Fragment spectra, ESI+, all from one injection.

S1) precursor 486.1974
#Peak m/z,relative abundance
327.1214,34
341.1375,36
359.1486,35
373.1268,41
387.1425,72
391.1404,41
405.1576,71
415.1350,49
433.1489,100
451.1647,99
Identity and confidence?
Likely formula C22H28O11 ([M+NH4]+, ion C22H32NO11+). RT = 4.4 min

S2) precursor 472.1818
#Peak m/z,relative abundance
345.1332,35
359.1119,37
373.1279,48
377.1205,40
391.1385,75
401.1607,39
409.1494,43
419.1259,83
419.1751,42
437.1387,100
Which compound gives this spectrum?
Likely formula C21H26O11 ([M+NH4]+, ion C21H30NO11+). RT = 4.4 min

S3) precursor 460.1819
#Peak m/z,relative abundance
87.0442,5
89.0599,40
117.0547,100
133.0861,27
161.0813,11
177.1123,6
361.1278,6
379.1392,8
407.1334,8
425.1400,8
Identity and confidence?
Likely formula C20H26O11 ([M+NH4]+, ion C20H30NO11+). This scan alone may not settle the call. RT = 4.4 min.
Peaks: 87.0442 = C4H7O2+ | 89.0599 = C4H9O2+ | 117.0547 = C5H9O3+ | 133.0861 = C6H13O3+ | 161.0813 = C7H13O4+ | 177.1123 = C8H17O4+ | 361.1278 = C19H21O7+ (CH9NO4 lost) | 379.1392 = C19H23O8+ (CH7NO3 lost) | 407.1334 = C20H23O9+ (2 H2O + NH3 lost)

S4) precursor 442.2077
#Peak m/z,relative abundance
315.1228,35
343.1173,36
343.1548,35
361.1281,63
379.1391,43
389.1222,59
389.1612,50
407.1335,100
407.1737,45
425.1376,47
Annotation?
Likely formula C21H28O9 ([M+NH4]+, ion C21H32NO9+). RT = 4.4 min.
Peaks: 315.1228 = C18H19O5+ | 343.1173 = C19H19O6+ (C2H13NO3 lost) | 343.1548 = C20H23O5+ (CH9NO4 lost) | 361.1281 = C19H21O7+ (C2H11NO2 lost) | 379.1391 = C19H23O8+ (C2H9NO lost)

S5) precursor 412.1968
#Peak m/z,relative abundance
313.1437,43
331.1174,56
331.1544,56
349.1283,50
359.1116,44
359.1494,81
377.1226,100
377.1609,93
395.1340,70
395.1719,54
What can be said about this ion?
Likely formula C20H26O8 ([M+NH4]+, ion C20H30NO8+). RT = 4.5 min.
Peaks: 313.1437 = C19H21O4+ (CH9NO4 lost) | 331.1174 = C18H19O6+ (C2H11NO2 lost) | 331.1544 = C19H23O5+ (CH7NO3 lost) | 349.1283 = C18H21O7+ (C2H9NO lost) | 359.1494 = C20H23O6+ (2 H2O + NH3 lost) | 377.1609 = C20H25O7+ (H2O + NH3 lost)

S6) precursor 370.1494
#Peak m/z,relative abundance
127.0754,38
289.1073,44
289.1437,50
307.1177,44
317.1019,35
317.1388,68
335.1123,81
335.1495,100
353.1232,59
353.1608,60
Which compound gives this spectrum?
Likely formula C17H20O8 ([M+NH4]+, ion C17H24NO8+). RT = 4.5 min.
Peaks: 127.0754 = C7H11O2+ | 289.1073 = C16H17O5+ (CH7NO3 lost) | 307.1177 = C16H19O6+ (CH5NO2 lost) | 317.1019 = C17H17O6+ (2 H2O + NH3 lost) | 335.1123 = C17H19O7+ (H2O + NH3 lost) | 353.1232 = C17H21O8+ (NH3 lost)

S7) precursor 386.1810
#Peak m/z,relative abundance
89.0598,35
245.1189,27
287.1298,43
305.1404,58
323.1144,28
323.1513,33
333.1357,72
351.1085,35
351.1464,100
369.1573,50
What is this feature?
Composition C18H28NO8+; not identified further. This scan alone may not settle the call. RT = 4.5 min

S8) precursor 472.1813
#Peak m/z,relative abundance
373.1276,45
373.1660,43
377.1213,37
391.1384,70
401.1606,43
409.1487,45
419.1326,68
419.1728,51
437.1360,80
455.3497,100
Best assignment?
Likely formula C21H26O11 ([M+NH4]+, ion C21H30NO11+). RT = 4.5 min.
Peaks: 373.1276 = C20H21O7+ (CH9NO4 lost) | 391.1384 = C20H23O8+ (CH7NO3 lost) | 409.1487 = C20H25O9+ (CH5NO2 lost)

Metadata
Source given for the study: Ocean Environmental Samples
Acquired on: Q Exactive
Study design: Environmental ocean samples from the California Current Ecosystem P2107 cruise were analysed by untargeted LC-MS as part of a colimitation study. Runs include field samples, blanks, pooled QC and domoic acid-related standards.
Method: Q Exactive
Dataset: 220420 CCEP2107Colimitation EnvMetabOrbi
Tags: Ocean
Repository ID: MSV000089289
